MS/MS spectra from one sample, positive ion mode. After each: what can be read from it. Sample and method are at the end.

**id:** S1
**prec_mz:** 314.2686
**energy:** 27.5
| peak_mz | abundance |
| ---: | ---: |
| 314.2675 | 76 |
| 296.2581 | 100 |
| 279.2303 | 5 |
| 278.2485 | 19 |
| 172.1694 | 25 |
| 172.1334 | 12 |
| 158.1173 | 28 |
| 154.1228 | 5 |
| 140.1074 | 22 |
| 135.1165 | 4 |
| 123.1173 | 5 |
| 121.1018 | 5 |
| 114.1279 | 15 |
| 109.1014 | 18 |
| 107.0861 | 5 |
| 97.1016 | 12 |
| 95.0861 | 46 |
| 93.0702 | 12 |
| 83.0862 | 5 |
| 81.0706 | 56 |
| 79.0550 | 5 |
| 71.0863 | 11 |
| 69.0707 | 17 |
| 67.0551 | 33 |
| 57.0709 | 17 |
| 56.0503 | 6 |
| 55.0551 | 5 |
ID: Losses from the precursor: H2O to 296.2581, 2 H2O to 278.2485. Main product ions: 296.2581 C18H34NO2+, 81.0706 C6H9+. C18H36NO3+; most likely C18H35NO3 as [M+H]+. No structure assigned.

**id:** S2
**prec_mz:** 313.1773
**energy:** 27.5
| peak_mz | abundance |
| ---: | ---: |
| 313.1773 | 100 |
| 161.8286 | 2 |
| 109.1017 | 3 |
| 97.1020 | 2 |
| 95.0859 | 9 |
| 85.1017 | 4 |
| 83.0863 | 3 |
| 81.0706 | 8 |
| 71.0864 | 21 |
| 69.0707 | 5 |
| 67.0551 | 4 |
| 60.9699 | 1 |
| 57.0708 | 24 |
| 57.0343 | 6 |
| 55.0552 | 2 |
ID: Small ions: 95.0859 C7H11+, 85.1017 C6H13+, 81.0706 C6H9+. No formula scored well. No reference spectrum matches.

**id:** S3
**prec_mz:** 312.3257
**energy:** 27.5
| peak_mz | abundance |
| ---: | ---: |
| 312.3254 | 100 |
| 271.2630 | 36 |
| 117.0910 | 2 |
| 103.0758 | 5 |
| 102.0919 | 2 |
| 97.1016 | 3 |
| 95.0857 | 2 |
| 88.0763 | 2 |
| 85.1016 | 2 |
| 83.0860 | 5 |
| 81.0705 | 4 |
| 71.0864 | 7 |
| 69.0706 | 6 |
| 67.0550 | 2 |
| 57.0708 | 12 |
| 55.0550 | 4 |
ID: Tentative composition C20H42NO+. The call may need more than this one scan.

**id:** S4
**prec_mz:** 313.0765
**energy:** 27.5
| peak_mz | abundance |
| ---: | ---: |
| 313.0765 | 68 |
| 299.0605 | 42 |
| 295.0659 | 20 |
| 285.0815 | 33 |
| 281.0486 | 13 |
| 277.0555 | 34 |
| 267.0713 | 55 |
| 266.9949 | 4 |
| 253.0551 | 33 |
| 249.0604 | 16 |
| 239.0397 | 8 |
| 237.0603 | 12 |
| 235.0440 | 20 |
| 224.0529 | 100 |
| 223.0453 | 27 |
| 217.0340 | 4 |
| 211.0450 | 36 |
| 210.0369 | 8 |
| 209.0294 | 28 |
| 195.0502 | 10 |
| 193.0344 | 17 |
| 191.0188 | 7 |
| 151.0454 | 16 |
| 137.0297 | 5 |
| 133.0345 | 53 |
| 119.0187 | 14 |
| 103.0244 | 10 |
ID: Losses from the precursor: CO to 285.0815, 2 H2O to 277.0555, CH2O2 to 267.0713, C2H4O2 to 253.0551. No formula scored well. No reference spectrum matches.

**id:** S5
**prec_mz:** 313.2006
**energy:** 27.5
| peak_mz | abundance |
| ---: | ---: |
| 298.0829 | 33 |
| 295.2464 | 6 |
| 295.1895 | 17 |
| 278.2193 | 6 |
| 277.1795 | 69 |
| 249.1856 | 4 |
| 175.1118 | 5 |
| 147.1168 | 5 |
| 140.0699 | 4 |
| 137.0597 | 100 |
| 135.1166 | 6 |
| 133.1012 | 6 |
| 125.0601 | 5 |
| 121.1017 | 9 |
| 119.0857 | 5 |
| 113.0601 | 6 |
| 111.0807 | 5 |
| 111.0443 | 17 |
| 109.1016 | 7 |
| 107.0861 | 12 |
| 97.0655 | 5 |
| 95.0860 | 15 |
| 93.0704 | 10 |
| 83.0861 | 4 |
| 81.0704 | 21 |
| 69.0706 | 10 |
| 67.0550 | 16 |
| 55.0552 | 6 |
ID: Losses from the precursor: H2O to 295.1895, 2 H2O to 277.1795. Main product ions: 277.1795 C17H25O3+, 137.0597 C8H9O2+. C17H29O5+; most likely C17H28O5 as [M+H]+. No structure assigned.
Chance of each structure for C17H28O5 [M+H]+: 11-(2-hydroxy-3,4-dimethyl-5-oxofuran-2-yl)undecanoic acid, CC1=C(C)C(O)(CCCCCCCCCCC(=O)O)OC1=O 46%; something else 54%

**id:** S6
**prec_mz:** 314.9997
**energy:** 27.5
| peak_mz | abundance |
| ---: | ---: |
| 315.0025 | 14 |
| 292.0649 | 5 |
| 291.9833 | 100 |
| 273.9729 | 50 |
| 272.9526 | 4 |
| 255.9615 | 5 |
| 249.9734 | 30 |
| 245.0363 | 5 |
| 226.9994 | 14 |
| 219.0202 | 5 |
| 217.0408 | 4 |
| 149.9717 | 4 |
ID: Likely inorganic or metal-containing ion.

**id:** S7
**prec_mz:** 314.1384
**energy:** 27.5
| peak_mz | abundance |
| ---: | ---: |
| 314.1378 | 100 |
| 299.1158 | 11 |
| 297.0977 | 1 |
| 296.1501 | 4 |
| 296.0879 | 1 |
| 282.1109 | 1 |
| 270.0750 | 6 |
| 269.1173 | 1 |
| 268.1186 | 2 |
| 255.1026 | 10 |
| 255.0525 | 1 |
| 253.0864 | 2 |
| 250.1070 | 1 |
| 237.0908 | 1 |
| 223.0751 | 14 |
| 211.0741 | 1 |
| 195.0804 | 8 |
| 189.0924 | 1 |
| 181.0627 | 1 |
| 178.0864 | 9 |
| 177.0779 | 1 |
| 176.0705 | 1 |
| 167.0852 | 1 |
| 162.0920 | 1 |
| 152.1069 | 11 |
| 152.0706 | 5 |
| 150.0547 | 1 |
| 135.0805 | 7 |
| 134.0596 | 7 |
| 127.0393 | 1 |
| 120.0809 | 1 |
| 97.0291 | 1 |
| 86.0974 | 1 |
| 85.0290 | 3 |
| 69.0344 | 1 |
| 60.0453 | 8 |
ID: Losses from the precursor: C3H9NO2 to 223.0751. Tentative formulas, best first: C18H20NO4+ (score 0.85, explains 78%). If C18H20NO4+: peaks explained: 255.1026 C16H15O3+, 223.0751 C15H11O2+, 152.1069 C9H14NO+. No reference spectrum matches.

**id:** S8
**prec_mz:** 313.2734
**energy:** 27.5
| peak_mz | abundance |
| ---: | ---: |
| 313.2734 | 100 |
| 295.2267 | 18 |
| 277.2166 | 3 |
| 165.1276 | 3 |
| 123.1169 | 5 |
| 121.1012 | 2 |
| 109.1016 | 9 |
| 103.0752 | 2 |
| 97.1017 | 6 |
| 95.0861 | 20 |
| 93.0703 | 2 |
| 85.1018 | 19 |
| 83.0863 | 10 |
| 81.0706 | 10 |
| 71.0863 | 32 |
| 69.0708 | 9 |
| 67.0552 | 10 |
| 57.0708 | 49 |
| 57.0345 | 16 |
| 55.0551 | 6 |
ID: Fragment formulas: 95.0861 C7H11+, 85.1018 C6H13+, 71.0863 C5H11+, 57.0708 C4H9+. Probably MG 16:0, C19H38O4, as [M+H-H2O]+.

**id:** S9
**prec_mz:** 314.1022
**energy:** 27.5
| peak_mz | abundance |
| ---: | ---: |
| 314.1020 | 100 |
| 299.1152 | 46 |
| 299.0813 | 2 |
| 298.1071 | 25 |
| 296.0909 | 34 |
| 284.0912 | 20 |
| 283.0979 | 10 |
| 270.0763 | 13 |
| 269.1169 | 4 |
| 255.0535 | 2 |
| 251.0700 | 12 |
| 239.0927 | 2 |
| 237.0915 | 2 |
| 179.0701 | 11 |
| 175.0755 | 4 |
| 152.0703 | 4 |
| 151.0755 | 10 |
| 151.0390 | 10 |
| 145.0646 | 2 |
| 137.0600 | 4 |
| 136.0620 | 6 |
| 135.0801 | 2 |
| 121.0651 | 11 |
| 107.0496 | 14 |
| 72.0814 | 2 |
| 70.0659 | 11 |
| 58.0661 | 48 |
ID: Losses from the precursor: H2O to 296.0909, CH2O to 284.0912. Tentative composition C17H16NO5+.

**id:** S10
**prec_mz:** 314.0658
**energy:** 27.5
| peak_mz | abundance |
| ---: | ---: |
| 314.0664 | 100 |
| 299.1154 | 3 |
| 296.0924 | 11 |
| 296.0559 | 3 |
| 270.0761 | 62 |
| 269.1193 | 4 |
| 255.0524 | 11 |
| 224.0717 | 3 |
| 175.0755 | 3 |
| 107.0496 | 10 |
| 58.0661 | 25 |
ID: Losses from the precursor: CO2 to 270.0761. Fragment formulas: 270.0761 C15H12NO4+, 107.0496 C7H7O+. C16H12NO6+; most likely C16H11NO6 as [M+H]+. No structure assigned.

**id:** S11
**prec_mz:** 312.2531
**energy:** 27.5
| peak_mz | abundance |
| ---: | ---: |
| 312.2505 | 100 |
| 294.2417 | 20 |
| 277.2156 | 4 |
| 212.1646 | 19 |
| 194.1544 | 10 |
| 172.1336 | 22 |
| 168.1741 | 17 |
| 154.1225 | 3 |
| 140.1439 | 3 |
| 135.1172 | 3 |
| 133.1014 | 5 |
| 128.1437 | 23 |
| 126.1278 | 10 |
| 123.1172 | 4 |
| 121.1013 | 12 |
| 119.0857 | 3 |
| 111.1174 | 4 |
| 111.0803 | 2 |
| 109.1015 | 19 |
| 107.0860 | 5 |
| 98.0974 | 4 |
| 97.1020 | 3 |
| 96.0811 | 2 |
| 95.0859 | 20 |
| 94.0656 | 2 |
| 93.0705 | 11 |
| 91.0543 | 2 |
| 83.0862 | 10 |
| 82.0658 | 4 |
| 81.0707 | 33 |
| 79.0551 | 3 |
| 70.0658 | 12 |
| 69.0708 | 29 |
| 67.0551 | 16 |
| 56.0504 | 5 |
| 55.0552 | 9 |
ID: Losses from the precursor: H2O to 294.2417, H2O + NH3 to 277.2156. Small ions: 172.1336 C9H18NO2+, 128.1437 C8H18N+, 95.0859 C7H11+. No formula scored well. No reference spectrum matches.

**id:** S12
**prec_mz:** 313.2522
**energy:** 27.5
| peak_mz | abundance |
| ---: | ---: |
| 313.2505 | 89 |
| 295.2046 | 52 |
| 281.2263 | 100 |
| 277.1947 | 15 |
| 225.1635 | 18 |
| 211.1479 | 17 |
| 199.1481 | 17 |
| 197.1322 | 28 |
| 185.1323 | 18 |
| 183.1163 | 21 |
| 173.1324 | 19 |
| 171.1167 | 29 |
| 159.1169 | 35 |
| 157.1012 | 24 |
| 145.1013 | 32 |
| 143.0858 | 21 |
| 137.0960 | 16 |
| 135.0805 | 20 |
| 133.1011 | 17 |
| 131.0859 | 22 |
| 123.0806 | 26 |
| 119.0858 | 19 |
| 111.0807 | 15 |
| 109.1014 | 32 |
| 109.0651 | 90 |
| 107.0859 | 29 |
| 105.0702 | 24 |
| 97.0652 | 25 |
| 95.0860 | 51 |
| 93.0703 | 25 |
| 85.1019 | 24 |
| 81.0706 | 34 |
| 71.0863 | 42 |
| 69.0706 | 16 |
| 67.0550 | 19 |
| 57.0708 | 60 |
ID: Losses from the precursor: CH4O to 281.2263. Small ions: 109.0651 C7H9O+, 95.0860 C7H11+, 71.0863 C5H11+. No formula scored well. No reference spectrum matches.

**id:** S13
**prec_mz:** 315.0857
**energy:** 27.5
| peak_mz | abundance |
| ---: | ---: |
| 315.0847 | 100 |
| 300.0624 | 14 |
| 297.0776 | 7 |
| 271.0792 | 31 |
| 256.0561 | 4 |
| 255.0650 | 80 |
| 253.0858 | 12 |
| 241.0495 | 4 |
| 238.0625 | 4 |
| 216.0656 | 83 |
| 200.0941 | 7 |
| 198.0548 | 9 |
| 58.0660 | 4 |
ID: Losses from the precursor: C2H4O2 to 255.0650. Fragments: 255.0650 C15H11O4+, 253.0858 C16H13O3+, 241.0495 C14H9O4+. Tentative composition C17H15O6+.

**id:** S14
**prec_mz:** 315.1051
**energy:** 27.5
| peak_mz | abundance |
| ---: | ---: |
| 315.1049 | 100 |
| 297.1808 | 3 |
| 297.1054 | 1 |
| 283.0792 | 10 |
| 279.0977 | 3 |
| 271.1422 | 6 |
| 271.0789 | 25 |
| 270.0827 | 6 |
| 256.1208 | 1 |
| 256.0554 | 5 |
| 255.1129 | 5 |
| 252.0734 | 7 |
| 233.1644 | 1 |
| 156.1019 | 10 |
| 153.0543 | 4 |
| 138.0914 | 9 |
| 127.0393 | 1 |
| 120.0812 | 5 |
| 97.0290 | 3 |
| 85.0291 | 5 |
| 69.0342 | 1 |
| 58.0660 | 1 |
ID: Losses from the precursor: CH4O to 283.0792. Small ions: 156.1019 C8H14NO2+, 138.0914 C8H12NO+, 85.0291 C4H5O2+. No formula scored well. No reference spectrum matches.

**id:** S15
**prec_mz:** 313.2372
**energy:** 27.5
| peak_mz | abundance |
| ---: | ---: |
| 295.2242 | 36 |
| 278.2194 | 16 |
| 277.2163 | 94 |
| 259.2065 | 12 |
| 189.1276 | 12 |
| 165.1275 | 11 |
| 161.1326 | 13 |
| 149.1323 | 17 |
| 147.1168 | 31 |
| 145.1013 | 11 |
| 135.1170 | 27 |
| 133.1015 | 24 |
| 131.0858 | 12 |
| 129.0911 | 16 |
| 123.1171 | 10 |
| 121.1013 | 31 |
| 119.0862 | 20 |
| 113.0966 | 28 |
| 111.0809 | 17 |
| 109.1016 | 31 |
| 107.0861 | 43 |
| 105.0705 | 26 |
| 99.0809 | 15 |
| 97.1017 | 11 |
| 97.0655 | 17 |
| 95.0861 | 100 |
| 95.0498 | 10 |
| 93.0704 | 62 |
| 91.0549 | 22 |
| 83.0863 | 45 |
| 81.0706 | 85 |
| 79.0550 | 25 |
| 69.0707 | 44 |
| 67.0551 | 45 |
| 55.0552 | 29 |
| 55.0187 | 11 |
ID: Losses from the precursor: 2 H2O to 277.2163, 3 H2O to 259.2065. Fragments: 277.2163 C18H29O2+, 95.0861 C7H11+, 81.0706 C6H9+. A weak lead: FA 18:1;O3, C18H34O5, [M+H-H2O]+.

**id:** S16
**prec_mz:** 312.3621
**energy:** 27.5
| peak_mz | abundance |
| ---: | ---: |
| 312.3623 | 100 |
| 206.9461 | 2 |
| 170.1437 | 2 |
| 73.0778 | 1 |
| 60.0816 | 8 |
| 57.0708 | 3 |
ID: Main product ions: 60.0816 C3H10N+, 57.0708 C4H9+. Composition C21H46N+; not identified further. Likely class: Organonitrogen compounds.
Chance of each structure for C21H46N [M]+: trimethyl(octadecyl)azanium, CCCCCCCCCCCCCCCCCC[N+](C)(C)C 30%; something else 70%

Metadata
Source given for the study: Coptis chinensis
Acquired on: Q Exactive
Title: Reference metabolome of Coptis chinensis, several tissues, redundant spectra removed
